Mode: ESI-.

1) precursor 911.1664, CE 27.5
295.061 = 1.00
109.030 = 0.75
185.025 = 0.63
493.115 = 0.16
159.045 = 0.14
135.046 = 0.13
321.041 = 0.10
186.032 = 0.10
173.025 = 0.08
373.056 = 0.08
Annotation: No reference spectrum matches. No formula scored well. Low-mass fragments fit 109.030 C6H5O2-.

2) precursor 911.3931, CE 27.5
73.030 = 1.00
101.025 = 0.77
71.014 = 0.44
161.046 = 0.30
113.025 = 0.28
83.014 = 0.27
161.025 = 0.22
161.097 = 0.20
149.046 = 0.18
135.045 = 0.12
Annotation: Tentative composition C44H63O20-.
Structure candidates for C22H32O10 [2M-H]-, most likely first: CC1=CC(=O)CC(C)(C)C1C=CC(C)OC1OC(COC(=O)CC(=O)O)C(O)C(O)C1O (in silico): 0.18 | other: 0.82
Annotated peaks: m/z 71.014 C3H3O2- | m/z 73.030 C3H5O2- | m/z 83.014 C4H3O2- | m/z 101.025 C4H5O3- | m/z 113.025 C5H5O3- | m/z 135.045 C8H7O2- | m/z 149.046 C5H9O5- | m/z 161.025 C9H5O3- | m/z 161.046 C6H9O5- | m/z 161.097 C11H13O-

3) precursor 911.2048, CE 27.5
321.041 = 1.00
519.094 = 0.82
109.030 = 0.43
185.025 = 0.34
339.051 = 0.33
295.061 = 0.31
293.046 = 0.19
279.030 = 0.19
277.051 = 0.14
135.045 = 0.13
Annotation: Tentative composition C46H39O20-.
Annotated peaks: m/z 109.030 C6H5O2- | m/z 135.045 C8H7O2- | m/z 277.051 C17H9O4- | m/z 293.046 C17H9O5- | m/z 295.061 C17H11O5- | m/z 339.051 C18H11O7- | m/z 519.094 C27H19O11-
